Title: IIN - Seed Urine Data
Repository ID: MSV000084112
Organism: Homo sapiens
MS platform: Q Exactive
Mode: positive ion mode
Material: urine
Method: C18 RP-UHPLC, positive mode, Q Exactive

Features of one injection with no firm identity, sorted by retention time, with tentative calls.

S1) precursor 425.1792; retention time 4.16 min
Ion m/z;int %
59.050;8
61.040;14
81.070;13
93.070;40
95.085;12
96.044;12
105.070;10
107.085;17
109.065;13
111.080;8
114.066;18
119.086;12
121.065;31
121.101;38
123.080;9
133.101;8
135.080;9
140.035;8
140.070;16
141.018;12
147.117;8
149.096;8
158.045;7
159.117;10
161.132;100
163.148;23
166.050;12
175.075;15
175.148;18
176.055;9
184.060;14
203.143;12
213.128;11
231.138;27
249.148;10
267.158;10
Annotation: Tentative composition C21H29O9+.
Peaks: 267.158: C15H23O4+ (C6H6O5 lost) | 249.148: C15H21O3+ (C6H8O6 lost) | 231.138: C15H19O2+ (C6H10O7 lost) | 213.128: C15H17O+ | 203.143: C14H19O+ | 175.148: C13H19+ | 175.075: C11H11O2+ | 163.148: C12H19+ | 161.132: C12H17+ | 159.117: C12H15+ | 149.096: C10H13O+ | 147.117: C11H15+ | 141.018: C6H5O4+ | 135.080: C9H11O+ | 133.101: C10H13+ | 123.080: C8H11O+ | 121.101: C9H13+ | 121.065: C8H9O+ | 119.086: C9H11+ | 111.080: C7H11O+ | 109.065: C7H9O+ | 107.085: C8H11+ | 105.070: C8H9+ | 95.085: C7H11+ | 93.070: C7H9+ | 81.070: C6H9+ | 59.050: C3H7O+

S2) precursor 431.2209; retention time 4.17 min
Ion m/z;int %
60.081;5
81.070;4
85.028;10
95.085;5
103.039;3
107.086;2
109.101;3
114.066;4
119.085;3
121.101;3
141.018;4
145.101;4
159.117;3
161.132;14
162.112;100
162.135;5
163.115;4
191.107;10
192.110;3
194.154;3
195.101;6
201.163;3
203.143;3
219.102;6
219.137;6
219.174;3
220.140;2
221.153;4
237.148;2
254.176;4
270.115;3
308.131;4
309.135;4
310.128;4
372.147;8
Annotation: Candidate ion formulas, none certain: C20H35N2O6S+ (89% of fragment height). Low-mass fragments fit 162.112 C7H16NO3+, 161.132 C12H17+, 85.028 C4H5O2+.

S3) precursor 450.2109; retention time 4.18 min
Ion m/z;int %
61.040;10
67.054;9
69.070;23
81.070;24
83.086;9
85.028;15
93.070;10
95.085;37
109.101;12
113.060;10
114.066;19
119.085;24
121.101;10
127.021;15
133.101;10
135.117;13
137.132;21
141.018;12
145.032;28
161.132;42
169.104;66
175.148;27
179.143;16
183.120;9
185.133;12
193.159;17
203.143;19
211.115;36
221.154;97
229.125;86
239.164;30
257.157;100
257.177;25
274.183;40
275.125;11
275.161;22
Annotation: Low-mass fragments fit 161.132 C12H17+, 137.132 C10H17+, 135.117 C10H15+, 133.101 C10H13+, 121.101 C9H13+, 119.085 C9H11+, 114.066 C4H8N3O+, 113.060 C6H9O2+, 109.101 C8H13+, 95.085 C7H11+, 93.070 C7H9+, 85.028 C4H5O2+, 83.086 C6H11+, 81.070 C6H9+, 69.070 C5H9+, 67.054 C5H7+.

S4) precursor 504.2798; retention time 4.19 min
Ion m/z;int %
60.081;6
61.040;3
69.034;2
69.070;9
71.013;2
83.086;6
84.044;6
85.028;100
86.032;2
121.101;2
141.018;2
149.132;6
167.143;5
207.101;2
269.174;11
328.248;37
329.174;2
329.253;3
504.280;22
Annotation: Tentative composition C24H42NO10+. A better scan would help confirm this.
Peaks: 504.280: precursor | 328.248: C18H34NO4+ (C6H8O6 lost) | 269.174: C15H25O4+ | 167.143: C11H19O+ | 149.132: C11H17+ | 85.028: C4H5O2+ | 84.044: C4H6NO+ | 83.086: C6H11+ | 69.070: C5H9+ | 60.081: C3H10N+

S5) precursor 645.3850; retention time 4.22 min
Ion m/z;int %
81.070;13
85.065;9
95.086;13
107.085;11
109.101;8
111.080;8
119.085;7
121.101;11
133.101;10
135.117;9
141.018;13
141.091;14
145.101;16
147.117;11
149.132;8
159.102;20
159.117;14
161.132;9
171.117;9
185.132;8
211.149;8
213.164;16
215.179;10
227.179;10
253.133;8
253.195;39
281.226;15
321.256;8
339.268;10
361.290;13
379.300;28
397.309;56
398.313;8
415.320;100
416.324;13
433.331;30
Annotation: Tentative composition C33H57O12+.
Peaks: 433.331: C27H45O4+ | 415.320: C27H43O3+ | 339.268: C24H35O+ | 281.226: C21H29+ | 253.195: C19H25+ | 227.179: C17H23+ | 215.179: C16H23+ | 213.164: C16H21+ | 211.149: C16H19+ | 185.132: C14H17+ | 171.117: C13H15+ | 161.132: C12H17+ | 159.117: C12H15+ | 159.102: C8H15O3+ | 149.132: C11H17+ | 147.117: C11H15+ | 145.101: C11H13+ | 141.091: C8H13O2+ | 141.018: C6H5O4+ | 135.117: C10H15+ | 133.101: C10H13+ | 121.101: C9H13+ | 119.085: C9H11+ | 111.080: C7H11O+ | 109.101: C8H13+ | 107.085: C8H11+ | 95.086: C7H11+ | 85.065: C5H9O+ | 81.070: C6H9+

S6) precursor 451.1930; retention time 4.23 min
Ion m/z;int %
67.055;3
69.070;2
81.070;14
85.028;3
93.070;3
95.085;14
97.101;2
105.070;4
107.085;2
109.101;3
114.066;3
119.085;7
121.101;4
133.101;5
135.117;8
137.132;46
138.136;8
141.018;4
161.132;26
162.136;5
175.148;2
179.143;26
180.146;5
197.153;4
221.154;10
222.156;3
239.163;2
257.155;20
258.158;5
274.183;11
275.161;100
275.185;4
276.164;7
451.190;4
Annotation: Tentative composition C21H32NaO9+.
Peaks: 451.190: precursor | 275.161: C15H24NaO3+ (C6H8O6 lost) | 221.154: C14H21O2+ | 197.153: C12H21O2+ | 179.143: C12H19O+ | 161.132: C12H17+ | 137.132: C10H17+ | 135.117: C10H15+ | 133.101: C10H13+ | 119.085: C9H11+ | 105.070: C8H9+ | 95.085: C7H11+ | 81.070: C6H9+

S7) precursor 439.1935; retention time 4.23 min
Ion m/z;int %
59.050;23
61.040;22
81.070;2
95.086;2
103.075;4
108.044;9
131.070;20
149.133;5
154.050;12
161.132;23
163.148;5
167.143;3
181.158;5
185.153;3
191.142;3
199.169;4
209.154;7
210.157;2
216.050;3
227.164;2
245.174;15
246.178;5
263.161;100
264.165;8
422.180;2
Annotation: Tentative composition C20H32NaO9+.
Peaks: 263.161: C14H24NaO3+ (C6H8O6 lost) | 245.174: C13H25O4+ (C7H7NaO5 lost) | 209.154: C13H21O2+ | 199.169: C12H23O2+ | 181.158: C12H21O+ | 163.148: C12H19+ | 161.132: C12H17+ | 149.133: C11H17+ | 131.070: C6H11O3+ | 59.050: C3H7O+

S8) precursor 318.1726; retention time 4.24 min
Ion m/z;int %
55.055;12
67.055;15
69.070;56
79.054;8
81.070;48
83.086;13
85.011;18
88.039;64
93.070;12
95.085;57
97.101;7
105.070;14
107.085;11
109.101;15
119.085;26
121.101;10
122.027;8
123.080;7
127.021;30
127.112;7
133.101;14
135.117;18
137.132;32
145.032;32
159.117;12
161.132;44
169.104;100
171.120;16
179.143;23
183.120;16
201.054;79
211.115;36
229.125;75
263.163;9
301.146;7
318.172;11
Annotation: Ion C15H28NO4S+, likely [M+H]+ of C15H27NO4S; structure open.
Ranked candidates for C15H27NO4S [M+H]+: 0.05 CCCCCCC=CCC(CC(=O)O)SCC(N)C(=O)O (in silico) | 0.05 CCCCCCCC1CC(SCC(N)C(=O)O)CC(=O)O1 (in silico) | 0.90 other
Peaks: 318.172: precursor | 301.146: C15H25O4S+ (NH3 lost) | 229.125: C12H21O2S+ (C3H7NO2 lost) | 211.115: C12H19OS+ (C3H9NO3 lost) | 183.120: C11H19S+ (C4H9NO4 lost) | 179.143: C12H19O+ (C3H9NO3S lost) | 171.120: C10H19S+ (C5H9NO4 lost) | 169.104: C10H17S+ (C5H11NO4 lost) | 161.132: C12H17+ (C3H11NO4S lost) | 159.117: C12H15+ (C3H13NO4S lost) | 145.032: C6H9O2S+ (C9H19NO2 lost) | 137.132: C10H17+ (C5H11NO4S lost) | 135.117: C10H15+ (C5H13NO4S lost) | 133.101: C10H13+ (C5H15NO4S lost) | 127.112: C8H15O+ (C7H13NO3S lost) | 127.021: C6H7OS+ (C9H21NO3 lost) | 123.080: C8H11O+ (C7H17NO3S lost) | 122.027: C3H8NO2S+ (C12H20O2 lost) | 121.101: C9H13+ (C6H15NO4S lost) | 119.085: C9H11+ (C6H17NO4S lost) | 109.101: C8H13+ | 107.085: C8H11+ | 105.070: C8H9+ | 97.101: C7H13+ | 95.085: C7H11+ | 93.070: C7H9+ | 88.039: C3H6NO2+ | 85.011: C4H5S+ | 83.086: C6H11+ | 81.070: C6H9+ | 79.054: C6H7+ | 69.070: C5H9+ | 67.055: C5H7+ | 55.055: C4H7+

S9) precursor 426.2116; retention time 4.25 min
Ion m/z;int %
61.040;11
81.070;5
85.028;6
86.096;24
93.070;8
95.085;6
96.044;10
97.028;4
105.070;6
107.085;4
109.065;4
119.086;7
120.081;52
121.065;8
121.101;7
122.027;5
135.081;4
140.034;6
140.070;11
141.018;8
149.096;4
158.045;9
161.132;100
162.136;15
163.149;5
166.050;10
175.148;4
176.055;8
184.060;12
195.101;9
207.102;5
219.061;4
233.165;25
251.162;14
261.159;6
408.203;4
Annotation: Tentative composition C21H32NO8+.
Peaks: 207.102: C12H15O3+ | 195.101: C11H15O3+ | 184.060: C8H10NO4+ | 176.055: C6H10NO5+ | 175.148: C13H19+ | 166.050: C8H8NO3+ | 163.149: C12H19+ | 161.132: C12H17+ | 158.045: C6H8NO4+ | 141.018: C6H5O4+ | 140.070: C7H10NO2+ | 140.034: C6H6NO3+ | 121.101: C9H13+ | 121.065: C8H9O+ | 120.081: C8H10N+ | 119.086: C9H11+ | 109.065: C7H9O+ | 107.085: C8H11+ | 105.070: C8H9+ | 97.028: C5H5O2+ | 96.044: C5H6NO+ | 95.085: C7H11+ | 93.070: C7H9+ | 86.096: C5H12N+ | 85.028: C4H5O2+ | 81.070: C6H9+

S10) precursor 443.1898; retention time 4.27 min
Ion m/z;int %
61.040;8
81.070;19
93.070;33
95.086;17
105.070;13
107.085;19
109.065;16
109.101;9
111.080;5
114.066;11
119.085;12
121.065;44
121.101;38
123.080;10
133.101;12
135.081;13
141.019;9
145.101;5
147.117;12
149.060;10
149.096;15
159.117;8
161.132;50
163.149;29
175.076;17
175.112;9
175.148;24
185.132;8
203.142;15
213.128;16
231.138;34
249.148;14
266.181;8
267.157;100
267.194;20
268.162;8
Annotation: Tentative composition C21H31O10+. This ion alone may not settle the call.
Peaks: 249.148: C15H21O3+ (C6H10O7 lost) | 231.138: C15H19O2+ | 213.128: C15H17O+ | 203.142: C14H19O+ | 185.132: C14H17+ | 175.148: C13H19+ | 175.112: C12H15O+ | 175.076: C11H11O2+ | 163.149: C12H19+ | 161.132: C12H17+ | 159.117: C12H15+ | 149.096: C10H13O+ | 149.060: C9H9O2+ | 147.117: C11H15+ | 145.101: C11H13+ | 141.019: C6H5O4+ | 135.081: C9H11O+ | 133.101: C10H13+ | 123.080: C8H11O+ | 121.101: C9H13+ | 121.065: C8H9O+ | 119.085: C9H11+ | 111.080: C7H11O+ | 109.101: C8H13+ | 109.065: C7H9O+ | 107.085: C8H11+ | 105.070: C8H9+ | 95.086: C7H11+ | 93.070: C7H9+ | 81.070: C6H9+

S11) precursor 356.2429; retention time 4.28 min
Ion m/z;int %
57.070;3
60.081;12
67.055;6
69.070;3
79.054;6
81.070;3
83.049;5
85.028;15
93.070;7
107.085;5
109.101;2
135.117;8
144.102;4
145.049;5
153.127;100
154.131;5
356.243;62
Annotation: Ion C19H34NO5+, likely [M+H]+ of C19H33NO5; structure open.
Peaks: 356.243: precursor | 153.127: C10H17O+ | 145.049: C6H9O4+ | 144.102: C7H14NO2+ | 135.117: C10H15+ | 107.085: C8H11+ | 93.070: C7H9+ | 85.028: C4H5O2+ | 83.049: C5H7O+ | 79.054: C6H7+ | 67.055: C5H7+ | 60.081: C3H10N+

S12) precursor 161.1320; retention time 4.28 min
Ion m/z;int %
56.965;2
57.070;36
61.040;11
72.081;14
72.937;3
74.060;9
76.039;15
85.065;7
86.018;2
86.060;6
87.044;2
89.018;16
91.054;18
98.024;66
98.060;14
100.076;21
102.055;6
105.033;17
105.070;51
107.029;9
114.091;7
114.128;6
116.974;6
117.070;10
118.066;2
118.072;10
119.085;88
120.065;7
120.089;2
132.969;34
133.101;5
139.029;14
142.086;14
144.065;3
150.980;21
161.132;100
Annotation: Tentative composition C12H17+.

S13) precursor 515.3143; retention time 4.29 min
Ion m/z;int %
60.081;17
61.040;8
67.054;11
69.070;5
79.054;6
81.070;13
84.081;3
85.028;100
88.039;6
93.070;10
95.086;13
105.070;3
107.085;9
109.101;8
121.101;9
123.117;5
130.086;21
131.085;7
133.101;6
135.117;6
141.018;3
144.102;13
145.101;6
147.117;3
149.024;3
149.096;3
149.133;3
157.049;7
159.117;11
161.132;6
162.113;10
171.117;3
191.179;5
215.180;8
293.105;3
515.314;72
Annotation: Candidate ion formulas, none certain: C26H47N2O6S+ (100% of fragment height). Under C26H47N2O6S+: peaks explained: 215.180 C16H23+, 191.179 C14H23+, 162.113 C7H16NO3+, 161.132 C12H17+, 159.117 C12H15+, 157.049 C7H9O4+, 145.101 C11H13+, 144.102 C7H14NO2+, 135.117 C10H15+, 133.101 C10H13+, 131.085 C10H11+, 130.086 C6H12NO2+, 123.117 C9H15+, 121.101 C9H13+, 109.101 C8H13+, 107.085 C8H11+, 95.086 C7H11+, 93.070 C7H9+, 88.039 C3H6NO2+, 85.028 C4H5O2+, 81.070 C6H9+, 79.054 C6H7+, 69.070 C5H9+, 67.054 C5H7+, 60.081 C3H10N+.

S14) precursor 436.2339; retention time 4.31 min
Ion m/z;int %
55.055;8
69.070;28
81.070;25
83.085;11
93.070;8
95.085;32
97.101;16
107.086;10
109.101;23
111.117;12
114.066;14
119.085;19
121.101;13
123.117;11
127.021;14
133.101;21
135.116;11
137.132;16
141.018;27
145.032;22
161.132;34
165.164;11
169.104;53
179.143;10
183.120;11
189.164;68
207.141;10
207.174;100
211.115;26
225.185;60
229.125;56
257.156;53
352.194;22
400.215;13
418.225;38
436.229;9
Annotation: Candidate ion formulas, none certain: C20H38NO7S+ (100% of fragment height). Low-mass fragments fit 165.164 C12H21+, 161.132 C12H17+, 137.132 C10H17+, 135.116 C10H15+, 133.101 C10H13+, 123.117 C9H15+, 121.101 C9H13+, 119.085 C9H11+, 114.066 C4H8N3O+, 111.117 C8H15+, 109.101 C8H13+, 107.086 C8H11+, 97.101 C7H13+, 95.085 C7H11+, 93.070 C7H9+, 83.085 C6H11+, 81.070 C6H9+, 69.070 C5H9+, 55.055 C4H7+.

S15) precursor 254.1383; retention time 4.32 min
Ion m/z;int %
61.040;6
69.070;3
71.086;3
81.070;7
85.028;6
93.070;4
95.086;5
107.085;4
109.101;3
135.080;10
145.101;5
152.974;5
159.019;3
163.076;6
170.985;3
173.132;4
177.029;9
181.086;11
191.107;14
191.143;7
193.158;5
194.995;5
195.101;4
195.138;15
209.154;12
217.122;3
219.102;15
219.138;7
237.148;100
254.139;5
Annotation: Mass differences fit H2O + NH3 to 219.102. Low-mass fragments fit 145.101 C11H13+, 135.080 C9H11O+, 85.028 C4H5O2+, 81.070 C6H9+.

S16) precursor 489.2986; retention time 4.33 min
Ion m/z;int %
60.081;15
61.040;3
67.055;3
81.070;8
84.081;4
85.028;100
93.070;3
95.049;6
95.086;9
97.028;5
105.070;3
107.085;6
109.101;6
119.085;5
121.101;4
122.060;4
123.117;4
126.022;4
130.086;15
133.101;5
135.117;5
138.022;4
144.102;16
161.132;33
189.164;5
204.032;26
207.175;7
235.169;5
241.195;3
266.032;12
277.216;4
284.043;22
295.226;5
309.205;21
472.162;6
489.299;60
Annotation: Candidate ion formulas, none certain: C24H45N2O6S+ (90% of fragment height). Low-mass fragments fit 161.132 C12H17+, 144.102 C7H14NO2+, 135.117 C10H15+, 133.101 C10H13+, 130.086 C6H12NO2+, 109.101 C8H13+, 107.085 C8H11+, 95.086 C7H11+, 85.028 C4H5O2+, 81.070 C6H9+, 60.081 C3H10N+.
